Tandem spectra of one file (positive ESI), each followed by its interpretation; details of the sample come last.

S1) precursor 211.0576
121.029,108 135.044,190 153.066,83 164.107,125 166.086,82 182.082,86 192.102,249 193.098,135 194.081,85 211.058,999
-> Formula: undetermined. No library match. tR 0.9 min.

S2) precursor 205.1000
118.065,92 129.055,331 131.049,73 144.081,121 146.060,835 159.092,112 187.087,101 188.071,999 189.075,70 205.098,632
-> Ion C11H13N2O2+, likely [M+H]+ of C11H12N2O2; structure open. Estimated probability 0.89. tR 0.9 min.
Assigned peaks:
205.098 C11H13N2O2+ (precursor)
188.071 C11H10NO2+ loss of NH3
187.087 C11H11N2O+ loss of H2O
159.092 C10H11N2+ loss of CH2O2
146.060 C9H8NO+ loss of C2H5NO
144.081 C10H10N+ loss of CH3NO2
131.049 C9H7O+ loss of C2H6N2O
118.065 C8H8N+ loss of C3H5NO2

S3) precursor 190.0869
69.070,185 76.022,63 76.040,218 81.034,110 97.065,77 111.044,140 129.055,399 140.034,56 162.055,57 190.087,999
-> Ion C11H12NO2+, likely [M+H]+ of C11H11NO2; structure open. Estimated probability 0.74. tR 0.9 min.
Assigned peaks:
190.087 C11H12NO2+ (precursor)
162.055 C9H8NO2+ loss of C2H4
111.044 C6H7O2+ loss of C5H5N
97.065 C6H9O+ loss of C5H3NO
81.034 C5H5O+ loss of C6H7NO
76.040 C2H6NO2+ loss of C9H6
69.070 C5H9+ loss of C6H3NO2

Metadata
Species: Homo sapiens
MS platform: Q Exactive
Clinical group: healthy
Material: urine
Extract: methanol
Method: C18 positive ESI, Q Exactive
Data set: Amerindians UrbanizationGradient
Keywords: feces, urine, skin, urban
MassIVE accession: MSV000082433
